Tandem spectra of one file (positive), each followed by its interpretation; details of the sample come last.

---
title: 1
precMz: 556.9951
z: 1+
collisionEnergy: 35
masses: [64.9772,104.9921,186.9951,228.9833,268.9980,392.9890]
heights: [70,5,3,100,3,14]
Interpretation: Reads as inorganic or metal-containing ion. Estimated probability 0.80. It comes off at 10.7 min.

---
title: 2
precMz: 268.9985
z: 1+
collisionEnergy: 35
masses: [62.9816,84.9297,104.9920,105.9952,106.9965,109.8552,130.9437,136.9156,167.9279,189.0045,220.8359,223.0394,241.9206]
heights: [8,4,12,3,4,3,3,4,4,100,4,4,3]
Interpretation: Reads as salt cluster ion (C6H9O6Na4+). This scan alone may not settle the call. Estimated probability 0.95. It comes off at 10.7 min.

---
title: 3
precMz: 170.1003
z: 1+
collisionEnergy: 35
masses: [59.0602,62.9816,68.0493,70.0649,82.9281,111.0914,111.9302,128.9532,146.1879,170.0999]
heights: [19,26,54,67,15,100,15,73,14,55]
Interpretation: Small ions: 70.0649 C4H8N+, 68.0493 C4H6N+, 59.0602 C2H7N2+. Commonly read as 70.0649 (proline immonium), though other structures fit. No confident formula. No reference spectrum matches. It comes off at 10.7 min.

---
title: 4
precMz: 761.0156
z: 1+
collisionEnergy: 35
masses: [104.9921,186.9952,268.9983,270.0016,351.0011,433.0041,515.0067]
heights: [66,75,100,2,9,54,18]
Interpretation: Reads as salt cluster ion (C18H27O18Na10+). Estimated probability 0.63. It comes off at 10.7 min.

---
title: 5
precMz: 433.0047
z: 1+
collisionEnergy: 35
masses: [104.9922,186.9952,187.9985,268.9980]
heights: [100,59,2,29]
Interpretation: Reads as salt cluster ion (C10H15O10Na6+). Estimated probability 0.68. It comes off at 10.8 min.

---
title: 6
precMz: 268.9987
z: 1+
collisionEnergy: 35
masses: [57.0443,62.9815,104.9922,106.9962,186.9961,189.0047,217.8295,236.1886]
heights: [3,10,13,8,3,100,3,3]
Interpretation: Reads as salt cluster ion (C6H9O6Na4+). This scan alone may not settle the call. Estimated probability 0.95. It comes off at 10.8 min.

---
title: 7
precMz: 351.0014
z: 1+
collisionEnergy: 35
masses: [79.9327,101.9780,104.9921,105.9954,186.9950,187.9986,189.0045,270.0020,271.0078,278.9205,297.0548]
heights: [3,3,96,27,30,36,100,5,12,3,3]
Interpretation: Reads as salt cluster ion (C8H12O8Na5+). Estimated probability 0.84. It comes off at 10.7 min.

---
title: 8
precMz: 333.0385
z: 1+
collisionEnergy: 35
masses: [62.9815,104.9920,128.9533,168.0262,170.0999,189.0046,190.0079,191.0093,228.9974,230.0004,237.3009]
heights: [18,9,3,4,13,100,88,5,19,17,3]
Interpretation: Candidate ion formulas, none certain: C11H13N2O8S+ 0.43. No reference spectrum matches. It comes off at 10.7 min.

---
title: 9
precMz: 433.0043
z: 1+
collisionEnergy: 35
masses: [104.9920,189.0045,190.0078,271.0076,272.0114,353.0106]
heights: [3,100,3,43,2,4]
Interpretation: Reads as salt cluster ion (C10H15O10Na6+). This scan alone may not settle the call. Estimated probability 0.85. It comes off at 10.7 min.

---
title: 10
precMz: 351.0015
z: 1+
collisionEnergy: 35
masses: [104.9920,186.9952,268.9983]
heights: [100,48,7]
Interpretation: Reads as salt cluster ion (C8H12O8Na5+). Estimated probability 0.97. It comes off at 10.7 min.

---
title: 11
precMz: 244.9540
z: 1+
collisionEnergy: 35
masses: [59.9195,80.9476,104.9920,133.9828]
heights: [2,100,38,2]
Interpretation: Reads as inorganic or metal-containing ion. Estimated probability 0.65. It comes off at 10.7 min.

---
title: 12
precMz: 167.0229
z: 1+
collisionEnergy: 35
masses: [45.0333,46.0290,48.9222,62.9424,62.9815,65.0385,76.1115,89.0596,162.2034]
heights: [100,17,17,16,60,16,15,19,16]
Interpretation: Small ions: 89.0596 C4H9O2+, 45.0333 C2H5O+. Commonly read as 89.0596 (polyethylene glycol unit), though other structures fit. No confident formula. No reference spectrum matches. It comes off at 10.7 min.

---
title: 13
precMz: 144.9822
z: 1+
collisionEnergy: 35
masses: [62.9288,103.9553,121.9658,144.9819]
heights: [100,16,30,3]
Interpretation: Reads as inorganic or metal-containing ion. Estimated probability 0.80. It comes off at 10.7 min.

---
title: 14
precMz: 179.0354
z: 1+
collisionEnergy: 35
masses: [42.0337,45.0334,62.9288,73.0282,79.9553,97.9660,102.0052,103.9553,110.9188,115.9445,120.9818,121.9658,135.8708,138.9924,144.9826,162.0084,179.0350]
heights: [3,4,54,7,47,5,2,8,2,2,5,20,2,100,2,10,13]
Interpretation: Precursor loses NH3 to 162.0084. Small ions: 73.0282 C3H5O2+. No confident formula. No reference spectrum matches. It comes off at 10.8 min.

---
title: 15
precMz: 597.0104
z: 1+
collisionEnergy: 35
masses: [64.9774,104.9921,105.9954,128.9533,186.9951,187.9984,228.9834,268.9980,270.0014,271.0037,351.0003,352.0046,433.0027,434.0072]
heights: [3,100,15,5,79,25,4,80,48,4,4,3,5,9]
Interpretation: Reads as salt cluster ion (C14H21O14Na8+). Estimated probability 0.85. It comes off at 10.7 min.

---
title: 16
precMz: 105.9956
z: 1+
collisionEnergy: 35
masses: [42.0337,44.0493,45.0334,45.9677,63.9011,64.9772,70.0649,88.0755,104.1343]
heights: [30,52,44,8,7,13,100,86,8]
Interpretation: Small ions: 42.0337 C2H4N+. No confident formula. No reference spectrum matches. It comes off at 10.8 min.

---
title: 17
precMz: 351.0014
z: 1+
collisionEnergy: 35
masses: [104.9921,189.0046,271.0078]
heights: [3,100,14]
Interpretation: Reads as salt cluster ion (C8H12O8Na5+). This scan alone may not settle the call. Estimated probability 0.79. It comes off at 10.7 min.

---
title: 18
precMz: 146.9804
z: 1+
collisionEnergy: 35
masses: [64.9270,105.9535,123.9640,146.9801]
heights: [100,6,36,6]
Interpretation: Reads as inorganic or metal-containing ion. Estimated probability 0.80. It comes off at 10.7 min.

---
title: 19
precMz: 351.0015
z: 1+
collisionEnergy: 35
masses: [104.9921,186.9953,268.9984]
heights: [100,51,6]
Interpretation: Reads as salt cluster ion (C8H12O8Na5+). Estimated probability 0.97. It comes off at 10.8 min.

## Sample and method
Source: Homo sapiens
Acquired on: Thermo Orbitrap Fusion Lumos Tribrid
Method: HILIC positive mode
Material: CAR-T cells
Health: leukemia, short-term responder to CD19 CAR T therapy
Treatment: rapamycin (mTOR inhibitor)
Sample: outcome: Short term responders
Data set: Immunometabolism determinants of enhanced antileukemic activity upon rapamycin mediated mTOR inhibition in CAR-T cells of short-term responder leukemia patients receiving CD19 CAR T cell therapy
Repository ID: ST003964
